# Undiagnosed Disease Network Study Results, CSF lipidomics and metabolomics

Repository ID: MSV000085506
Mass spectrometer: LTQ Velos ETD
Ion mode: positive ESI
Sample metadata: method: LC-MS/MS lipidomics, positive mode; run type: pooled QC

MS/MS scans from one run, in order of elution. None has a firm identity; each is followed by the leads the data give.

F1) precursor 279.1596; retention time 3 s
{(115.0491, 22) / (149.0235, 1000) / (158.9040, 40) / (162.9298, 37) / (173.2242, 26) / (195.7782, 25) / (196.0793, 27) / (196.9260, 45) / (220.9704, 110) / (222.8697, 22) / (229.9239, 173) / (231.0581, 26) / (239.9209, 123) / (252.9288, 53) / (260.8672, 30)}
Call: Likely formula C16H22O4 ([M+H]+, ion C16H23O4+). Class: Benzene and substituted derivatives. A better scan would help confirm this.
Peak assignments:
  149.0235 C8H5O3+ (C8H18O lost)
Ranked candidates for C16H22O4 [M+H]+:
  Octyl hydrogen phthalate, CCCCCCCCOC(=O)c1ccccc1C(=O)O: 0.29
  Diisobutyl phthalate, CC(C)COC(=O)c1ccccc1C(=O)OCC(C)C: 0.05
  Dibutyl phthalate, CCCCOC(=O)c1ccccc1C(=O)OCCCC: 0.04
  something else: 0.62

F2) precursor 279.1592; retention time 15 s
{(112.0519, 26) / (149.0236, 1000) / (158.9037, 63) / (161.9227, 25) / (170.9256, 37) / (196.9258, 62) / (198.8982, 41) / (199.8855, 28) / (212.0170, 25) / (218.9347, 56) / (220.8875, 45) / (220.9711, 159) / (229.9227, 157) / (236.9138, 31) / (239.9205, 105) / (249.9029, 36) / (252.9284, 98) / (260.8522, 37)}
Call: Composition C16H23O4+; not identified further. A better scan would help confirm this.
Peak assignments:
  149.0236 C8H5O3+ (C8H18O lost)

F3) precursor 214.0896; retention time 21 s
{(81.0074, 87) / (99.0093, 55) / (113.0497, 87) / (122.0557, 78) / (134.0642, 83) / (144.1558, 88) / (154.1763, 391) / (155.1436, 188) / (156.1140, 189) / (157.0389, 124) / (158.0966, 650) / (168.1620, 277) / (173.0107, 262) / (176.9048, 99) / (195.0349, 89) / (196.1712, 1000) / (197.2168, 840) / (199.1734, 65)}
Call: No annotation.

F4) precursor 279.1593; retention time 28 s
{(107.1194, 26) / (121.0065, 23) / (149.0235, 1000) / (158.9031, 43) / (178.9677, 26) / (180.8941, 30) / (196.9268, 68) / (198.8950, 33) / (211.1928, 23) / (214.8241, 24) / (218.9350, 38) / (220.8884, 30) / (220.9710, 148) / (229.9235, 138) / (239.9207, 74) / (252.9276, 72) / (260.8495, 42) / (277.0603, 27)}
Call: Likely formula C16H22O4 ([M+H]+, ion C16H23O4+). Class: Benzene and substituted derivatives. A better scan would help confirm this.
Peak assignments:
  149.0235 C8H5O3+ (C8H18O lost)

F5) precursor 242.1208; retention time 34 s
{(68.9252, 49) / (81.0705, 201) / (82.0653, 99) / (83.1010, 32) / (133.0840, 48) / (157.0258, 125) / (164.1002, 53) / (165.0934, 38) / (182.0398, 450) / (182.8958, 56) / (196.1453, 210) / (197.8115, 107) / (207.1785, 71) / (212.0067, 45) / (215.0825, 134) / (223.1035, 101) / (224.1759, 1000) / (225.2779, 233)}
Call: Ion formula probably C12H20NO2S+. A better scan would help confirm this.

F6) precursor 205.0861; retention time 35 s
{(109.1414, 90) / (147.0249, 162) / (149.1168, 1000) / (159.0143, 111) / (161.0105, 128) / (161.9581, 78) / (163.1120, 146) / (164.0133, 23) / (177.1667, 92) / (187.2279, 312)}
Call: Ion formula probably C12H13O3+. A better scan would help confirm this. Much of the strong signal is not assigned to this ion.

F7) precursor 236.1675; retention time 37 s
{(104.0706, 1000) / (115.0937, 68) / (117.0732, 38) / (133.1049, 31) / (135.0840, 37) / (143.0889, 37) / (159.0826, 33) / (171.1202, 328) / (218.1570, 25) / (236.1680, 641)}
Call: Tentative formulas, best first: C11H26NO2S+ 0.88. If right, neutral C11H25NO2S, [M+H]+. Assuming C11H26NO2S+: fragments: 171.1202 C10H19S+, 104.0706 C4H10NO2+.

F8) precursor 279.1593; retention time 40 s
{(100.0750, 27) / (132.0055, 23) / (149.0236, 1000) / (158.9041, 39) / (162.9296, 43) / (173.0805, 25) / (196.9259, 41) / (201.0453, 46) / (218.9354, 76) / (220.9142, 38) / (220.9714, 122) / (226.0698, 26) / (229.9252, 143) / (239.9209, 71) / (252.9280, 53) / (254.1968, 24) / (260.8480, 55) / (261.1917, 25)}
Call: Likely formula C16H22O4 ([M+H]+, ion C16H23O4+). A better scan would help confirm this.
Peak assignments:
  149.0236 C8H5O3+ (C8H18O lost)
Ranked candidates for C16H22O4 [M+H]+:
  Dibutyl phthalate, CCCCOC(=O)c1ccccc1C(=O)OCCCC: 0.30
  something else: 0.70

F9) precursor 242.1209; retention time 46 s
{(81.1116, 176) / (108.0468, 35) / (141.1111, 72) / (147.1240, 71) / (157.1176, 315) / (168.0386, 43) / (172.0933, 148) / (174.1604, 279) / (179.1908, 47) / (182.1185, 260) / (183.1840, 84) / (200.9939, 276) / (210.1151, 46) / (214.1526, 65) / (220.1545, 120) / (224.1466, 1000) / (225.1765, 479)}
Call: Ion formula probably C12H20NO2S+. A better scan would help confirm this. Much of the strong signal is not assigned to this ion.

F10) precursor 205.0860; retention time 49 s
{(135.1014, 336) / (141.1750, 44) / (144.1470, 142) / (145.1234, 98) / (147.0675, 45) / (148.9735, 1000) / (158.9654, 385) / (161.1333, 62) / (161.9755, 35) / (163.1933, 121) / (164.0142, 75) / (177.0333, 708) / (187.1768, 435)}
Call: Ion formula probably C12H13O3+. A better scan would help confirm this. Much of the strong signal is not assigned to this ion.

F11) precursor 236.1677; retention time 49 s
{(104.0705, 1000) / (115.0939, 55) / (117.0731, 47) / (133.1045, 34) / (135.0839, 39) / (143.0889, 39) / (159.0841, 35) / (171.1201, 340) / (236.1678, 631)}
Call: Tentative formulas, best first: C11H26NO2S+ 0.90. If right, neutral C11H25NO2S, [M+H]+. Assuming C11H26NO2S+: fragments: 171.1201 C10H19S+, 117.0731 C6H13S+, 104.0705 C4H10NO2+.

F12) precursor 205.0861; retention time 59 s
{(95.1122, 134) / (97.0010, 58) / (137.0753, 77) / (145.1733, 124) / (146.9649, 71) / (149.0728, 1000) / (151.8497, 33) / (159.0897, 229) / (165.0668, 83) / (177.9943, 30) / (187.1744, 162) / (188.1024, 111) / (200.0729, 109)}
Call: Ion formula probably C12H13O3+. A better scan would help confirm this. Much of the strong signal is not assigned to this ion.

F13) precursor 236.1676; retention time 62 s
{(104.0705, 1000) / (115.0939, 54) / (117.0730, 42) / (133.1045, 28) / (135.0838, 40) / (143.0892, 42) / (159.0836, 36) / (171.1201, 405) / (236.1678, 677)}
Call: Tentative formulas, best first: C11H26NO2S+ 0.89. If right, neutral C11H25NO2S, [M+H]+. Assuming C11H26NO2S+: main product ions: 171.1201 C10H19S+, 143.0892 C8H15S+, 135.0838 C6H15OS+, 117.0730 C6H13S+, 104.0705 C4H10NO2+.

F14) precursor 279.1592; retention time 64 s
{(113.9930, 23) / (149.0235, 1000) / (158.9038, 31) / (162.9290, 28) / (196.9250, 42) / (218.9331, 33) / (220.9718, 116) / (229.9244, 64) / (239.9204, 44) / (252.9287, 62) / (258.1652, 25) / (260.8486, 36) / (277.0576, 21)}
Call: Likely formula C16H22O4 ([M+H]+, ion C16H23O4+). A better scan would help confirm this.
Peak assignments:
  149.0235 C8H5O3+ (C8H18O lost)
Ranked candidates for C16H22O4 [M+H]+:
  Dibutyl phthalate, CCCCOC(=O)c1ccccc1C(=O)OCCCC: 0.30
  Octyl hydrogen phthalate, CCCCCCCCOC(=O)c1ccccc1C(=O)O: 0.05
  Diisobutyl phthalate, CC(C)COC(=O)c1ccccc1C(=O)OCC(C)C: 0.04
  MEHP, CCCCC(CC)COC(=O)c1ccccc1C(=O)O: 0.03
  something else: 0.58

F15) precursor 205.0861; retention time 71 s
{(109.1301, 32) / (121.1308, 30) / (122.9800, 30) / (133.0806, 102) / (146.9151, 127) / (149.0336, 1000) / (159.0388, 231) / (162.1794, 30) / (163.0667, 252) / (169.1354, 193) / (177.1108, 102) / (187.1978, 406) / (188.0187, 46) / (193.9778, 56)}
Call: Ion formula probably C12H13O3+. A better scan would help confirm this. Much of the strong signal is not assigned to this ion.

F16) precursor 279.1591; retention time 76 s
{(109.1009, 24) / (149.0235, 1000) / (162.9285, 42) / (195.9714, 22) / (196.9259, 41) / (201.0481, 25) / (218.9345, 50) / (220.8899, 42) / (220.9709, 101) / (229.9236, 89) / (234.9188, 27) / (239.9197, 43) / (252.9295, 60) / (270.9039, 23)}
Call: Likely formula C16H22O4 ([M+H]+, ion C16H23O4+). Class: Benzene and substituted derivatives. A better scan would help confirm this.
Peak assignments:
  149.0235 C8H5O3+ (C8H18O lost)
Ranked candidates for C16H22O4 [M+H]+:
  Dibutyl phthalate, CCCCOC(=O)c1ccccc1C(=O)OCCCC: 0.09
  Diisobutyl phthalate, CC(C)COC(=O)c1ccccc1C(=O)OCC(C)C: 0.03
  something else: 0.88

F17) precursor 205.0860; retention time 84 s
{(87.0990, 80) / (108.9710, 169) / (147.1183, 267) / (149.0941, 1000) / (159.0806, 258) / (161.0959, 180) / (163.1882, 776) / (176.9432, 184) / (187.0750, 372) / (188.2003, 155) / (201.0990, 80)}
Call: Ion formula probably C12H13O3+. A better scan would help confirm this. Much of the strong signal is not assigned to this ion.

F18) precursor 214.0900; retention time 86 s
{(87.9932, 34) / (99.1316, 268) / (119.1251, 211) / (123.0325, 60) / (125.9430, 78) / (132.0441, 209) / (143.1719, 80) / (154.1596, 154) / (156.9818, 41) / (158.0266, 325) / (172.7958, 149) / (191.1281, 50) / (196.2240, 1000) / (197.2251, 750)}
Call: Losses from the precursor: C4H8 to 158.0266.

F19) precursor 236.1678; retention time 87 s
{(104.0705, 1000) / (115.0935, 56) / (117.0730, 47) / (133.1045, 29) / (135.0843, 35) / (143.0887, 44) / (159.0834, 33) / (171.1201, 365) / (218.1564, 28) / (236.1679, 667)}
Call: Tentative formulas, best first: C11H26NO2S+ 0.89. If right, neutral C11H25NO2S, [M+H]+. Assuming C11H26NO2S+: main product ions: 171.1201 C10H19S+, 143.0887 C8H15S+, 117.0730 C6H13S+, 104.0705 C4H10NO2+.

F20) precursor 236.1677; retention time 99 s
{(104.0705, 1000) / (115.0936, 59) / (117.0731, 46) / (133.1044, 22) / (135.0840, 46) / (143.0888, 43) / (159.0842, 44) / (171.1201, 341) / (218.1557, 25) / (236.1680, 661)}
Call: Tentative formulas, best first: C11H26NO2S+ 0.90. If right, neutral C11H25NO2S, [M+H]+. Assuming C11H26NO2S+: main product ions: 171.1201 C10H19S+, 159.0842 C8H15OS+, 143.0888 C8H15S+, 135.0840 C6H15OS+, 117.0731 C6H13S+, 104.0705 C4H10NO2+.

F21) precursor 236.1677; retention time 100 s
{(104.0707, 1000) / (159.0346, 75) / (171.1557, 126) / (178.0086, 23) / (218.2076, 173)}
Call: By mass alone: 104.0707 C4H10NO2+. Tentative formulas, best first: C11H26NO2S+ 0.20.

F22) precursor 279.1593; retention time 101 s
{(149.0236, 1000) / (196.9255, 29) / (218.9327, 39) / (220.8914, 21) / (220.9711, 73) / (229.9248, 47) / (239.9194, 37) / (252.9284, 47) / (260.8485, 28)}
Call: Likely formula C16H22O4 ([M+H]+, ion C16H23O4+). Class: Benzene and substituted derivatives. A better scan would help confirm this.
Peak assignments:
  149.0236 C8H5O3+ (C8H18O lost)
Ranked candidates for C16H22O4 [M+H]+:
  Dibutyl phthalate, CCCCOC(=O)c1ccccc1C(=O)OCCCC: 0.26
  Diisobutyl phthalate, CC(C)COC(=O)c1ccccc1C(=O)OCC(C)C: 0.05
  Octyl hydrogen phthalate, CCCCCCCCOC(=O)c1ccccc1C(=O)O: 0.05
  Butyl isobutyl phthalate, CCCCOC(=O)c1ccccc1C(=O)OCC(C)C: 0.03
  something else: 0.61

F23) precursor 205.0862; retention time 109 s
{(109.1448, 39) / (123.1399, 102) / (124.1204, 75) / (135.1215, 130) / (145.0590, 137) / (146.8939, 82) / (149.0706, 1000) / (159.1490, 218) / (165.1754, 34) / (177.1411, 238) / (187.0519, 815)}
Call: Ion formula probably C12H13O3+. A better scan would help confirm this. Much of the strong signal is not assigned to this ion.

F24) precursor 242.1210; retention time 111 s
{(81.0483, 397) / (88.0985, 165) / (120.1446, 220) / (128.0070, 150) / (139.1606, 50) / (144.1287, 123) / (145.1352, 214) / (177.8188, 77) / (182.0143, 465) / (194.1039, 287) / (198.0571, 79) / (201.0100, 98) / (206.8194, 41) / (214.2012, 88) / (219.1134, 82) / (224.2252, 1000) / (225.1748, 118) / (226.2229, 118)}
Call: Ion formula probably C12H20NO2S+. A better scan would help confirm this. Much of the strong signal is not assigned to this ion.

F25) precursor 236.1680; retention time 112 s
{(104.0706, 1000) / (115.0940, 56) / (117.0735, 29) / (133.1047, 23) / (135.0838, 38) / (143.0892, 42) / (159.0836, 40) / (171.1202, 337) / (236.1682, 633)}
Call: Tentative formulas, best first: C11H26NO2S+ 0.72. If right, neutral C11H25NO2S, [M+H]+. Assuming C11H26NO2S+: peaks explained: 171.1202 C10H19S+, 143.0892 C8H15S+, 104.0706 C4H10NO2+.
